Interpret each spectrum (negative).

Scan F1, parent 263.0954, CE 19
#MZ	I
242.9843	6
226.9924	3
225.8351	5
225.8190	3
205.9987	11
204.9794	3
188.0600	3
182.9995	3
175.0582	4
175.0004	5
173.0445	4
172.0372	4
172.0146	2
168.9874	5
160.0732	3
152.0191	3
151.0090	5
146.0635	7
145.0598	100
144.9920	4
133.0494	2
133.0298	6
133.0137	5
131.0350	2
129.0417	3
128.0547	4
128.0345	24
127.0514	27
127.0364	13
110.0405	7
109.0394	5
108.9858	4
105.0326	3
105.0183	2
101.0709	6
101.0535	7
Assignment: Formula: undetermined. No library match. Retention time: 639 s.

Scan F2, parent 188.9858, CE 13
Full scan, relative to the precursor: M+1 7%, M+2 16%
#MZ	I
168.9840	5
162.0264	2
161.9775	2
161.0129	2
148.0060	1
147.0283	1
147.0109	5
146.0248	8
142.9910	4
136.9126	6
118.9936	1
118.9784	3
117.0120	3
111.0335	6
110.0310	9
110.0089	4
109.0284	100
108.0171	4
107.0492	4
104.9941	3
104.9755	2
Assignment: Best ion formula, uncertain: C6H5O5S-. The call may need more than this one scan. Confidence 0.65. Retention time: 765 s.
Candidates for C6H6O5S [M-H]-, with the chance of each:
Quinol sulfate, O=S(=O)(O)Oc1ccc(O)cc1 6%
O=S1(=O)OC2C(O)C3=CC1C2O3 5%
not listed 89%
Peaks:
109.0284 C6H5O2- (loss of SO3)

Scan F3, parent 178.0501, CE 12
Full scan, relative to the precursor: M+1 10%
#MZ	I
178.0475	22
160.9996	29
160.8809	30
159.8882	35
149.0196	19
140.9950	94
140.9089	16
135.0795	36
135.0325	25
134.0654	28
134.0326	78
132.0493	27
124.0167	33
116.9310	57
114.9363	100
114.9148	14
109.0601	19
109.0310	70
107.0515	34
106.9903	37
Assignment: Best ion formula, uncertain: C9H8NO3-. The call may need more than this one scan. Much of the strong signal is not assigned to this ion. Retention time: 865 s.

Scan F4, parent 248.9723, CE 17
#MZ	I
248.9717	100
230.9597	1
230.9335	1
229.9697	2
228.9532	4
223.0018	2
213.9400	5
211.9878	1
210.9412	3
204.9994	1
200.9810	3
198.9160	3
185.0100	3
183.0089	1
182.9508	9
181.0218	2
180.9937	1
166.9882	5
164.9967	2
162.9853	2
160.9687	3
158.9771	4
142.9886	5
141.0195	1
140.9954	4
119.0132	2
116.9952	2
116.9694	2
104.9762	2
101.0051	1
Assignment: Formula candidates: C6H6N2O5PS- 0.09. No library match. Retention time: 975 s.

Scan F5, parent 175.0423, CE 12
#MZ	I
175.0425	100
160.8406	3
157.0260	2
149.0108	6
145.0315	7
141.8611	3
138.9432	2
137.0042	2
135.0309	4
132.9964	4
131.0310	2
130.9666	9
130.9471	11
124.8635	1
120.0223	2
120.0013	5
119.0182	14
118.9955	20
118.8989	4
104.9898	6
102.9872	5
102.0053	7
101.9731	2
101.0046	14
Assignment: Losses from the precursor: CH2O to 145.0315. Formula: undetermined. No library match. The spectrum may be mixed. Retention time: 1077 s.

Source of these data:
Organism or sample type: Homo sapiens
Acquired on: Agilent 6550 QTOF
Clinical group: unexplained infertility
Material: follicular fluid
Method: HILIC negative mode
Sample: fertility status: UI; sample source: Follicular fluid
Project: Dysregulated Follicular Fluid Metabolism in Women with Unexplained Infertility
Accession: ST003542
